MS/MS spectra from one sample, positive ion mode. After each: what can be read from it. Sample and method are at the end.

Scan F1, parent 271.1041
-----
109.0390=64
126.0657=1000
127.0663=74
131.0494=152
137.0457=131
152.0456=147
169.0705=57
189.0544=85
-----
Tentative formulas, best first: C10H15N4O5+ (score 0.73, explains 90%). Top candidate: [M+H]+ of C10H14N4O5. Under C10H15N4O5+: peaks explained: 152.0456 C6H6N3O2+, 126.0657 C5H8N3O+, 109.0390 C5H5N2O+. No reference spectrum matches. tR 24 s.

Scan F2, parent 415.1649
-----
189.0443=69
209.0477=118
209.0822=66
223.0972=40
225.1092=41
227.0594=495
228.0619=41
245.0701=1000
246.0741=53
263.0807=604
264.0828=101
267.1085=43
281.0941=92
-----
Tentative formulas, best first: C17H27N4O6S+ (score 0.10, explains 97%). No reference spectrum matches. tR 214 s.

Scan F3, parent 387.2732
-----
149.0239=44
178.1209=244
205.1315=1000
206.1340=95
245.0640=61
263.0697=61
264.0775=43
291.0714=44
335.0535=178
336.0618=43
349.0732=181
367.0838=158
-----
Ion formula probably C20H36N4NaO2+. This scan alone may not settle the call. Confidence 0.76. tR 219 s.
Annotated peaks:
- 178.1209 C9H17NNaO+
- 205.1315 C10H18N2NaO+

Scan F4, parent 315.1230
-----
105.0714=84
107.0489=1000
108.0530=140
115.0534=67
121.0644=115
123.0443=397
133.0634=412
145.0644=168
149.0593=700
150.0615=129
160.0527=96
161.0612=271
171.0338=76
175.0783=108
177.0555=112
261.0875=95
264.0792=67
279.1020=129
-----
Ion C18H19O5+, likely [M+H]+ of C18H18O5; structure open. Likely class: Furanoid lignans. Confidence 0.95. tR 230 s.
Annotated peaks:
- 107.0489 C7H7O+
- 115.0534 C9H7+
- 145.0644 C10H9O+
- 149.0593 C9H9O2+
- 177.0555 C10H9O3+
- 279.1020 C18H15O3+ loss of 2 H2O
Ranked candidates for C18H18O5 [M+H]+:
- 4-Hydroxyenterolactone, O=C1OCC(Cc2cccc(O)c2)C1Cc1ccc(O)c(O)c1: 0.23
- 4'-Hydroxyenterolactone, O=C1OCC(Cc2ccc(O)c(O)c2)C1Cc1cccc(O)c1: 0.20
- 5-Hydroxyenterolactone, O=C1OCC(Cc2cccc(O)c2)C1Cc1cc(O)cc(O)c1: 0.06
- 2'-Hydroxyenterolactone, O=C1OCC(Cc2cccc(O)c2O)C1Cc1cccc(O)c1: 0.05
- other: 0.46

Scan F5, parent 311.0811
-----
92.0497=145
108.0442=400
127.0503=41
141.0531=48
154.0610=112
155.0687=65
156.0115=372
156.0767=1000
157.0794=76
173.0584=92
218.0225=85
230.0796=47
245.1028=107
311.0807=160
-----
[M+H]+ of C12H14N4O4S, probably Sulfadimethoxine, COc1cc(NS(=O)(=O)c2ccc(N)cc2)nc(OC)n1. Likely class: Benzene and substituted derivatives. Confidence 0.79. tR 232 s.
Annotated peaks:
- 92.0497 C6H6N+ (piece *c1ccc(N)cc1)
- 108.0442 C6H6NO+
- 127.0503 C5H7N2O2+
- 154.0610 C6H8N3O2+ (piece *Nc1cc(OC)nc(OC)n1)
- 156.0115 C6H6NO2S+ (piece *S(=O)(=O)c1ccc(N)cc1)
- 156.0767 C6H10N3O2+ (piece *Nc1cc(OC)nc(OC)n1)
- 218.0225 C6H8N3O4S+ (piece *S(=O)(=O)Nc1cc(OC)nc(OC)n1)
- 245.1028 C12H13N4O2+ loss of H2O2S
- 311.0807 C12H15N4O4S+ (precursor)
Ranked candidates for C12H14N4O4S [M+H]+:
- Sulfadimethoxine, COc1cc(NS(=O)(=O)c2ccc(N)cc2)nc(OC)n1: 0.79
- sulphamoprine, COc1cc(OC)nc(NS(=O)(=O)c2ccc(N)cc2)n1: 0.09
- Sulfadoxine, COc1ncnc(NS(=O)(=O)c2ccc(N)cc2)c1OC: 0.05
- other: 0.07

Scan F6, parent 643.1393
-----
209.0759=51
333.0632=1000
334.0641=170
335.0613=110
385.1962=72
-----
Ion formula probably C24H28N8NaO8S2+. Confidence 0.79. tR 235 s.

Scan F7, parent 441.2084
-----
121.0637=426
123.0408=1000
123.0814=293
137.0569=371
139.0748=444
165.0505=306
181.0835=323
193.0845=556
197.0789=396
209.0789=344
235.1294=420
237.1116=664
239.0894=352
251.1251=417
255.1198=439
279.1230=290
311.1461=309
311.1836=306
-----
Ion C20H34NaO9+, likely [M+Na]+ of C20H34O9; structure open. This scan alone may not settle the call. Confidence 0.81. tR 451 s.
Annotated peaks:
- 123.0814 C8H11O+
- 139.0748 C8H11O2+
- 251.1251 C12H20NaO4+
- 311.1461 C14H24NaO6+

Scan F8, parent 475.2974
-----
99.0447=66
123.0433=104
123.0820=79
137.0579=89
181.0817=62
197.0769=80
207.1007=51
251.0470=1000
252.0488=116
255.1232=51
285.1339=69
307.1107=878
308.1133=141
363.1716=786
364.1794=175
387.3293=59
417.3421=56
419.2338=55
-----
Ion C28H44O4P+, likely [M+H]+ of C28H43O4P; structure open. Likely class: Organic phosphoric acids and derivatives. Confidence 0.87. tR 479 s.
Annotated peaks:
- 251.0470 C12H12O4P+
- 307.1107 C16H20O4P+
- 363.1716 C20H28O4P+
- 419.2338 C24H36O4P+ loss of C4H8
Ranked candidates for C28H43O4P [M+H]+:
- bis(2,4-ditert-butylphenyl) hydrogen phosphate, CC(C)(C)c1ccc(OP(=O)(O)Oc2ccc(C(C)(C)C)cc2C(C)(C)C)c(C(C)(C)C)c1: 0.30
- bis(2,6-ditert-butylphenyl) hydrogen phosphate, CC(C)(C)c1cccc(C(C)(C)C)c1OP(=O)(O)Oc1c(C(C)(C)C)cccc1C(C)(C)C: 0.07
- CC(C)(C)CC(C)(C)c1ccc(OP(=O)(O)Oc2ccc(C(C)(C)CC(C)(C)C)cc2)cc1: 0.04
- bis(3,5-ditert-butylphenyl) hydrogen phosphate, CC(C)(C)c1cc(OP(=O)(O)Oc2cc(C(C)(C)C)cc(C(C)(C)C)c2)cc(C(C)(C)C)c1: 0.03
- other: 0.56

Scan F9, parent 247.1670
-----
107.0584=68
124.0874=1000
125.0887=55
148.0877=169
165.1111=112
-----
Ion formula probably C12H19N6+. Confidence 0.74. tR 534 s.
Annotated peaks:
- 124.0874 C6H10N3+
- 148.0877 C8H10N3+ loss of C4H9N3

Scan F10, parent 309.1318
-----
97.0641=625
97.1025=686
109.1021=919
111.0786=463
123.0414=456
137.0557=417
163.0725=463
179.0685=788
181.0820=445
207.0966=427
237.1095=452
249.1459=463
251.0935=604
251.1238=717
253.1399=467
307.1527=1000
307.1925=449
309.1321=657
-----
Ion formula probably C14H22NaO6+. This scan alone may not settle the call. Confidence 0.64. tR 549 s.
Annotated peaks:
- 97.0641 C6H9O+
- 97.1025 C7H13+
- 109.1021 C8H13+
- 111.0786 C5H12NaO+
- 251.1238 C12H20NaO4+ loss of C2H2O2
- 309.1321 C14H22NaO6+ (precursor)

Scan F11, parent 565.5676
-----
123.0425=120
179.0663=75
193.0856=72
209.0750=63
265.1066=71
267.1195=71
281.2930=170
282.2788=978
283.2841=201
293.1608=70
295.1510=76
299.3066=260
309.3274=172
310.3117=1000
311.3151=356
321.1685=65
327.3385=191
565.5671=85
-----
[M+H]+ of C36H72N2O2; a weak lead is N-[2-(hexadecanoylamino)ethyl]octadecanamide, CCCCCCCCCCCCCCCCCC(=O)NCCNC(=O)CCCCCCCCCCCCCCC or something close to it. This scan alone may not settle the call. Confidence 0.69. tR 549 s.
Annotated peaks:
- 282.2788 C18H36NO+
- 299.3066 C18H39N2O+
- 309.3274 C20H41N2+
- 310.3117 C20H40NO+
- 327.3385 C20H43N2O+
- 565.5671 C36H73N2O2+ (precursor)
Ranked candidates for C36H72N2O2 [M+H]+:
- N-[2-(hexadecanoylamino)ethyl]octadecanamide, CCCCCCCCCCCCCCCCCC(=O)NCCNC(=O)CCCCCCCCCCCCCCC: 0.69
- other: 0.31

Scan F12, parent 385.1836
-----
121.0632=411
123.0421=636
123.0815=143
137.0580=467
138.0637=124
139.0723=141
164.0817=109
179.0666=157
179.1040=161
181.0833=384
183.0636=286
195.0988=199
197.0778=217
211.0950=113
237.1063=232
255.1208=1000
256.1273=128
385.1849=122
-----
Ion formula probably C17H30NaO8+. Confidence 0.60. tR 556 s.
Annotated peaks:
- 123.0815 C8H11O+
- 139.0723 C6H12NaO2+
- 385.1849 C17H30NaO8+ (precursor)

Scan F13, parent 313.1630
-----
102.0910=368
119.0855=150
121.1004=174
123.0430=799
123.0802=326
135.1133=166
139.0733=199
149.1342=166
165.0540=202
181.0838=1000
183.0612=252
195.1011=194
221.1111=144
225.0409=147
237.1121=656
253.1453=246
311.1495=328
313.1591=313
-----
Ion C14H26NaO6+, likely [M+Na]+ of C14H26O6; structure open. This scan alone may not settle the call. Confidence 0.72. tR 557 s.
Annotated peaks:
- 119.0855 C9H11+
- 121.1004 C9H13+
- 123.0802 C8H11O+
- 139.0733 C6H12NaO2+
- 313.1591 C14H26NaO6+ (precursor)

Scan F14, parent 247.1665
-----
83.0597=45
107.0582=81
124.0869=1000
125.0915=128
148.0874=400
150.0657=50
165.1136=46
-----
Ion formula probably C12H19N6+. Confidence 0.74. tR 568 s.
Annotated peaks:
- 83.0597 C4H7N2+
- 124.0869 C6H10N3+
- 148.0874 C8H10N3+ loss of C4H9N3
- 165.1136 C8H13N4+ loss of C4H6N2

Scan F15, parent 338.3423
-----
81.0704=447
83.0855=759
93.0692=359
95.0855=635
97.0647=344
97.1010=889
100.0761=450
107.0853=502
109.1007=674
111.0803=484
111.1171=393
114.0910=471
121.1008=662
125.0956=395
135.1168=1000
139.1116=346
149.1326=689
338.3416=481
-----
Ion C22H44NO+, likely [M+H]+ of C22H43NO; structure open. Likely class: Fatty Acyls. Confidence 0.96. tR 576 s.
Annotated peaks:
- 81.0704 C6H9+
- 83.0855 C6H11+
- 93.0692 C7H9+
- 95.0855 C7H11+
- 97.0647 C6H9O+
- 97.1010 C7H13+
- 100.0761 C5H10NO+
- 107.0853 C8H11+
- 109.1007 C8H13+
- 111.0803 C7H11O+
- 111.1171 C8H15+
- 114.0910 C6H12NO+
- 121.1008 C9H13+
- 125.0956 C8H13O+
- 135.1168 C10H15+
- 139.1116 C9H15O+
- 149.1326 C11H17+
- 338.3416 C22H44NO+ (precursor)

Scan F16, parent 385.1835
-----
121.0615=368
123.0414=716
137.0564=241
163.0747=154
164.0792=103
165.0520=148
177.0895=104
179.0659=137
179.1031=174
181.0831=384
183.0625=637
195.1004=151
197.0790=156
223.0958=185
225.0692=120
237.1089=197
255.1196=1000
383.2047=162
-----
Ion formula probably C17H30NaO8+. Confidence 0.60. tR 587 s.

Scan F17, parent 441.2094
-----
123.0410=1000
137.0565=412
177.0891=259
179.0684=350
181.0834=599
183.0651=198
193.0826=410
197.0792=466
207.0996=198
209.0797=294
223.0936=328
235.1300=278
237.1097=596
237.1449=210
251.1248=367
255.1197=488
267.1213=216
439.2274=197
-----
Ion formula probably C20H34NaO9+. This scan alone may not settle the call. Confidence 0.72. tR 591 s.
Annotated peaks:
- 207.0996 C10H16NaO3+
- 237.1449 C12H22NaO3+
- 251.1248 C12H20NaO4+

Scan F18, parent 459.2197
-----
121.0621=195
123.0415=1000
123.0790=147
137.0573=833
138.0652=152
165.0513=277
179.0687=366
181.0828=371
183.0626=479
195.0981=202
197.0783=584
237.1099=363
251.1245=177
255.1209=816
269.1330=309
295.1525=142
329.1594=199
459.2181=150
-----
Ion formula probably C20H36NaO10+. Another ion of the same compound would help confirm this. Confidence 0.83. tR 594 s.
Annotated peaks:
- 123.0790 C6H12NaO+
- 251.1245 C12H20NaO4+
- 459.2181 C20H36NaO10+ (precursor)

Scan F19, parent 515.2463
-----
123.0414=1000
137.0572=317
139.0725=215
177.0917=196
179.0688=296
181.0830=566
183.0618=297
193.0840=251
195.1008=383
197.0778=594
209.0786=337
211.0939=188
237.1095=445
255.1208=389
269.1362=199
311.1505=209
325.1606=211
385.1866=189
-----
Ion formula probably C23H40NaO11+. This scan alone may not settle the call. Confidence 0.52. tR 597 s.
Annotated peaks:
- 139.0725 C6H12NaO2+
- 211.0939 C9H16NaO4+
- 269.1362 C12H22NaO5+
- 311.1505 C16H23O6+
- 325.1606 C15H26NaO6+

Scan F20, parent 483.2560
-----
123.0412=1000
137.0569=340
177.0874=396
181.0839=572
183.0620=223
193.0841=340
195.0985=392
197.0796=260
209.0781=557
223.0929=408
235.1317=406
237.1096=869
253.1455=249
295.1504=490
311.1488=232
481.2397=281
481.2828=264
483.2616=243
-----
Ion formula probably C23H40NaO9+. This scan alone may not settle the call. Confidence 0.70. tR 599 s.

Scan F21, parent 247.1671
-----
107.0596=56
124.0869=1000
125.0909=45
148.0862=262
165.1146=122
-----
Ion formula probably C12H19N6+. Confidence 0.74. tR 606 s.
Annotated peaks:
- 107.0596 C6H7N2+
- 124.0869 C6H10N3+
- 148.0862 C8H10N3+ loss of C4H9N3
- 165.1146 C8H13N4+ loss of C4H6N2

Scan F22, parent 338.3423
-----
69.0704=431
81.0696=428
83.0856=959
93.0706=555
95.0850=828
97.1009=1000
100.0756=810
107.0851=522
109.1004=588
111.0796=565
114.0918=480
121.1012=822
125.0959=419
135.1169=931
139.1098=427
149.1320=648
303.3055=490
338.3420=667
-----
Ion C22H44NO+, likely [M+H]+ of C22H43NO; structure open. Likely class: Fatty Acyls. Confidence 0.94. tR 607 s.
Annotated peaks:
- 69.0704 C5H9+
- 81.0696 C6H9+
- 83.0856 C6H11+
- 93.0706 C7H9+
- 95.0850 C7H11+
- 97.1009 C7H13+
- 100.0756 C5H10NO+
- 107.0851 C8H11+
- 109.1004 C8H13+
- 111.0796 C7H11O+
- 114.0918 C6H12NO+
- 121.1012 C9H13+
- 125.0959 C8H13O+
- 135.1169 C10H15+
- 149.1320 C11H17+
- 303.3055 C22H39+ loss of H2O + NH3
- 338.3420 C22H44NO+ (precursor)

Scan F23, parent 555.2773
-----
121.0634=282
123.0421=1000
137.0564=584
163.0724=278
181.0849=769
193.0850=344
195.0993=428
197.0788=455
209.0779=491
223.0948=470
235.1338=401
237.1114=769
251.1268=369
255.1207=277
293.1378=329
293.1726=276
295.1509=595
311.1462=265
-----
Tentative formulas, best first: C26H44NaO11+ (score 0.13, explains 96%). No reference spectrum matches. tR 610 s.

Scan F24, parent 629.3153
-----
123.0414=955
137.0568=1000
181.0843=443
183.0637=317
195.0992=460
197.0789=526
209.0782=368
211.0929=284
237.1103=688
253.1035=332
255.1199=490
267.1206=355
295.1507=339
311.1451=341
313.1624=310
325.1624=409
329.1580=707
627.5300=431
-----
Tentative formulas, best first: C29H50NaO13+ (score 0.11, explains 95%). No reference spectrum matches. tR 614 s.

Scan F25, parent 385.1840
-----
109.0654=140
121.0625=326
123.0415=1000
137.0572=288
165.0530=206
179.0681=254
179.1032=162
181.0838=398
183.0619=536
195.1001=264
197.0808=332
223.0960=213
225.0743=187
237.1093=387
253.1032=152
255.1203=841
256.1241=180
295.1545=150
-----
Ion formula probably C17H30NaO8+. Confidence 0.60. tR 617 s.
Annotated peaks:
- 109.0654 C7H9O+
- 225.0743 C9H14NaO5+
- 253.1032 C11H18NaO5+

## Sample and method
Source: Ceratotherium simum simum
Mass spectrometer: maXis
Preparation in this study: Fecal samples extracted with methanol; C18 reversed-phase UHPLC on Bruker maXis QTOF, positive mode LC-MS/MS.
Sample: method: C18 UHPLC, Bruker maXis QTOF, positive mode; extract: methanol; material: feces
Data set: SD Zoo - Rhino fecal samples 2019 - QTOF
